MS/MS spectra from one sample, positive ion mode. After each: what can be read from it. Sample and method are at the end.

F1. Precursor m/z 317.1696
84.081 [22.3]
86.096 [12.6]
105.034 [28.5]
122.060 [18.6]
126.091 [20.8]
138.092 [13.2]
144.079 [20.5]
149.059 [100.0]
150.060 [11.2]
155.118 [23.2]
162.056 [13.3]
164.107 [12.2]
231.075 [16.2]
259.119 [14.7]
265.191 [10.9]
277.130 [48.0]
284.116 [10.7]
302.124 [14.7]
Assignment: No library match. No confident formula. Losses from the precursor: C6H10O5 to 155.118. Small ions: 86.096 C5H12N+, 84.081 C5H10N+. Often a marker: 84.081 (lysine or pipecolate immonium); isomers are possible. Elutes at 1.2 min.

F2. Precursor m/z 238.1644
105.033 [5.9] "C7H5O+"
120.079 [3.4]
123.091 [8.5] "C7H11N2+"
134.095 [7.5] "C9H12N+"
135.090 [3.0]
136.075 [3.4]
137.107 [3.4]
149.105 [4.2]
151.086 [30.7]
151.122 [22.2] "C9H15N2+"
162.054 [4.1]
163.122 [3.1]
177.138 [3.2]
178.087 [2.7]
179.117 [100.0] "C10H15N2O+"
180.120 [9.5]
221.139 [5.3]
238.163 [7.1]
Assignment: Tentatively Argvalin, CC(C)c1ncc(CCCN=C(N)N)[nH]c1=O (C11H19N5O, [M+H]+). Likely class: Diazines. Confidence 0.53. Elutes at 1.3 min.
Ranked candidates for C11H19N5O [M+H]+: Argvalin, CC(C)c1ncc(CCCN=C(N)N)[nH]c1=O (53%) | not listed (47%)

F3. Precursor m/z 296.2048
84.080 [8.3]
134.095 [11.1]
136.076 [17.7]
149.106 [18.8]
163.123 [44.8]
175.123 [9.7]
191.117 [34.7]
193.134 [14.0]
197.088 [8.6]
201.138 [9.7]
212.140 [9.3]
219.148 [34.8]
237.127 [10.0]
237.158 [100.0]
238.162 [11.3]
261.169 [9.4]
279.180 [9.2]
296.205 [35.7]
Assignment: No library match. Formula candidates: C13H30NO6+ (score 0.12, explains 80%). Small ions: 84.080 C5H10N+. Elutes at 1.3 min.

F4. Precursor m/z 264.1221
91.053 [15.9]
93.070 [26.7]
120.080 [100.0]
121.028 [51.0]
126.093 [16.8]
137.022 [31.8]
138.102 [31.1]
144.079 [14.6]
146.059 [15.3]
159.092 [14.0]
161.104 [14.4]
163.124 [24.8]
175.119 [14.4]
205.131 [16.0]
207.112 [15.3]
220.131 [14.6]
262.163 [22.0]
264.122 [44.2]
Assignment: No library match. No confident formula. Losses from the precursor: CO2 to 220.131. Elutes at 1.2 min.

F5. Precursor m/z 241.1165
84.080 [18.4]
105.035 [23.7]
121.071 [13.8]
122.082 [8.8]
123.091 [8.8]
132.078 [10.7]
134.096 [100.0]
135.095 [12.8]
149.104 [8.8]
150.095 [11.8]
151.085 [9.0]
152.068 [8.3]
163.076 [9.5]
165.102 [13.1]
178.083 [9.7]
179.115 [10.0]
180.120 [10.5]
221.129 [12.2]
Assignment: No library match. Formula candidates: C11H17N2O4+ (score 0.21, explains 68%). Small ions: 84.080 C5H10N+. Often a marker: 84.080 (lysine or pipecolate immonium); isomers are possible. Elutes at 1.4 min.

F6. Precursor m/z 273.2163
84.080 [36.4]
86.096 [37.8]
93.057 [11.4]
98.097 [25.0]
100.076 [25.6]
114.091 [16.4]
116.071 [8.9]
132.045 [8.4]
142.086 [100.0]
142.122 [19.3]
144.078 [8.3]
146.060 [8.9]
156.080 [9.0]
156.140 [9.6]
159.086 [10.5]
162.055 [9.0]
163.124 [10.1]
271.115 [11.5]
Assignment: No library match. Formula candidates: C14H29N2O3+ (score 0.18, explains 77%). Small ions: 116.071 C5H10NO2+, 98.097 C6H12N+, 86.096 C5H12N+, 84.080 C5H10N+. Often a marker: 84.080 (lysine or pipecolate immonium); isomers are possible. Elutes at 1.2 min.

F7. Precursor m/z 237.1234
109.076 [24.6] "C6H9N2+"
120.080 [32.5] "C8H10N+"
123.090 [13.8]
133.086 [15.0]
134.095 [14.5] "C9H12N+"
135.091 [14.0] "C8H11N2+"
137.069 [20.5] "C7H9N2O+"
147.094 [17.1] "C9H11N2+"
148.076 [15.6] "C9H10NO+"
148.112 [100.0] "C10H14N+"
149.108 [27.7] "C9H13N2+"
160.099 [15.5] "C7H14NO3+"
161.106 [31.0] "C10H13N2+"
163.122 [31.6] "C10H15N2+"
175.123 [40.9] "C11H15N2+"
179.119 [97.7] "C10H15N2O+"
193.134 [35.5] "C11H17N2O+"
235.144 [60.6]
Assignment: Ion C12H17N2O3+, likely [M+H]+ of C12H16N2O3; structure open. Confidence 0.75. Elutes at 0.8 min.

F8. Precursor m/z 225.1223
114.090 [8.9] "C6H12NO+"
116.069 [7.0] "C5H10NO2+"
120.081 [8.6] "C8H10N+"
123.093 [7.5] "C7H11N2+"
134.094 [10.8]
135.092 [12.8] "C8H11N2+"
136.075 [11.7] "C8H10NO+"
147.090 [9.3]
149.107 [11.6] "C9H13N2+"
150.115 [9.5]
161.108 [100.0] "C10H13N2+"
162.110 [11.2]
163.124 [6.5] "C10H15N2+"
164.130 [6.1]
166.086 [8.8] "C9H12NO2+"
177.139 [10.7]
207.113 [31.8] "C11H15N2O2+"
223.144 [60.7]
Assignment: Ion formula probably C11H17N2O3+. Confidence 0.59. Elutes at 1.0 min.

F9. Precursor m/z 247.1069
86.096 [24.9]
128.105 [14.9]
129.071 [27.7] "C10H9+"
130.066 [27.8] "C9H8N+"
131.069 [9.9]
132.079 [11.6]
137.107 [18.1]
144.079 [19.0]
145.133 [17.0]
146.061 [14.1] "C9H8NO+"
156.081 [100.0] "C11H10N+"
157.085 [14.3]
162.054 [24.8] "C9H8NO2+"
170.058 [11.9] "C11H8NO+"
184.075 [14.4] "C12H10NO+"
191.116 [12.2]
238.038 [11.0]
245.129 [13.7]
Assignment: Ion C13H15N2O3+, likely [M+H]+ of C13H14N2O3; structure open. Confidence 0.77. Elutes at 1.3 min.

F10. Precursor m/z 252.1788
95.061 [7.4] "C5H7N2+"
121.075 [10.3] "C7H9N2+"
135.091 [6.1] "C8H11N2+"
147.092 [9.3] "C9H11N2+"
149.107 [7.8] "C9H13N2+"
161.106 [6.0] "C10H13N2+"
162.115 [10.0]
163.123 [32.4] "C10H15N2+"
175.122 [44.3] "C11H15N2+"
177.099 [6.2]
191.119 [6.3] "C11H15N2O+"
193.133 [100.0] "C11H17N2O+"
194.138 [7.5]
207.151 [6.3]
218.127 [12.5]
235.151 [6.7]
250.148 [6.2]
252.176 [10.9]
Assignment: Ion C12H22N5O+, likely [M+H]+ of C12H21N5O; structure open. Confidence 0.89. Elutes at 1.2 min.

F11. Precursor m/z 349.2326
84.081 [32.5] "C5H10N+"
86.097 [17.3] "C5H12N+"
164.107 [26.1] "C10H14NO+"
168.140 [12.9] "C10H18NO+"
170.153 [19.3] "C10H20NO+"
176.107 [26.3] "C11H14NO+"
181.134 [8.1] "C10H17N2O+"
187.180 [12.8] "C10H23N2O+"
188.066 [6.4]
193.135 [9.1]
194.117 [12.5]
212.129 [8.5]
265.191 [100.0] "C15H25N2O2+"
266.194 [12.7]
277.189 [7.9]
295.201 [16.8] "C16H27N2O3+"
313.212 [8.9] "C16H29N2O4+"
331.223 [6.6] "C16H31N2O5+"
Assignment: Ion C16H33N2O6+, likely [M+H]+ of C16H32N2O6; structure open. Confidence 0.80. Elutes at 1.0 min.

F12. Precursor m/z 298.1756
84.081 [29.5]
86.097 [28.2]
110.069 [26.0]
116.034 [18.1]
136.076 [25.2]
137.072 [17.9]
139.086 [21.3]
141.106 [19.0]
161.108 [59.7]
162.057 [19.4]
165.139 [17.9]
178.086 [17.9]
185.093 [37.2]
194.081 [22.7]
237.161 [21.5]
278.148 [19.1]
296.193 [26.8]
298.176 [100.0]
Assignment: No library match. Formula candidates: C14H24N3O4+ (score 0.63, explains 76%). The first would be C14H23N3O4 as [M+H]+. Assuming C14H24N3O4+: assigned ions: 237.161 C13H21N2O2+, 194.081 C10H12NO3+, 185.093 C8H13N2O3+, 178.086 C10H12NO2+, 165.139 C10H17N2+, 162.057 C9H8NO2+, 161.108 C10H13N2+, 139.086 C7H11N2O+, 137.072 C7H9N2O+, 136.076 C8H10NO+, 116.034 C4H6NO3+, 86.097 C5H12N+, 84.081 C5H10N+. Elutes at 0.9 min.

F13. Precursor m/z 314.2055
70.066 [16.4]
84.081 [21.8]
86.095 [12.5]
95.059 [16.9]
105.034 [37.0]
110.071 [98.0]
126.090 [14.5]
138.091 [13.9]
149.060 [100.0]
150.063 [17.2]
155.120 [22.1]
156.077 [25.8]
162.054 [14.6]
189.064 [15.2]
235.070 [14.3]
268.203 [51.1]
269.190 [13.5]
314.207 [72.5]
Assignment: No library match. Formula candidates: C15H28N3O4+ (score 0.25, explains 92%). Small ions: 155.120 C8H15N2O+, 86.095 C5H12N+, 84.081 C5H10N+, 70.066 C4H8N+. Often a marker: 84.081 (lysine or pipecolate immonium), 70.066 (proline immonium); isomers are possible. Elutes at 1.1 min.

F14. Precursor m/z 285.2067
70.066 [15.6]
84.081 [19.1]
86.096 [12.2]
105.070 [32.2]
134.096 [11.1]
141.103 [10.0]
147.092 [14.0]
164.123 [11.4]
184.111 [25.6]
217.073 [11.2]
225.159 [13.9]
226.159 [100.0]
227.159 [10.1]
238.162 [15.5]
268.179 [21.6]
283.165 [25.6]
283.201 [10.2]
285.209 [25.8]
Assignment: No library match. Formula candidates: C17H25N4+ (score 0.42, explains 61%). Losses from the precursor: NH3 to 268.179. Small ions: 86.096 C5H12N+, 84.081 C5H10N+, 70.066 C4H8N+. Often a marker: 84.081 (lysine or pipecolate immonium), 70.066 (proline immonium); isomers are possible. Elutes at 1.0 min.

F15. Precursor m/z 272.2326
70.065 [12.3] "C4H8N+"
84.080 [15.1] "C5H10N+"
98.060 [9.7] "C5H8NO+"
100.076 [26.0] "C5H10NO+"
114.091 [91.6] "C6H12NO+"
128.107 [100.0] "C7H14NO+"
129.109 [10.3]
138.103 [15.6] "C7H12N3+"
142.123 [32.8] "C8H16NO+"
161.107 [8.7]
179.074 [9.7]
183.149 [9.4] "C10H19N2O+"
192.066 [12.0]
207.150 [10.4]
211.145 [20.0]
235.144 [11.4]
253.155 [9.5]
272.233 [34.7] "C14H30N3O2+ (precursor)"
Assignment: Ion formula probably C14H30N3O2+. Confidence 0.55. Elutes at 0.9 min.

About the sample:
Species: Homo sapiens
Acquired on: impact
Material: feces
Extract: methanol-water (1:1)
Method: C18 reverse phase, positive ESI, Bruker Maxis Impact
Clinical group: healthy
Study: SEED Grants - - Fecal
Keywords: GNPS, SEED Grants, Metabolomics, Fecal
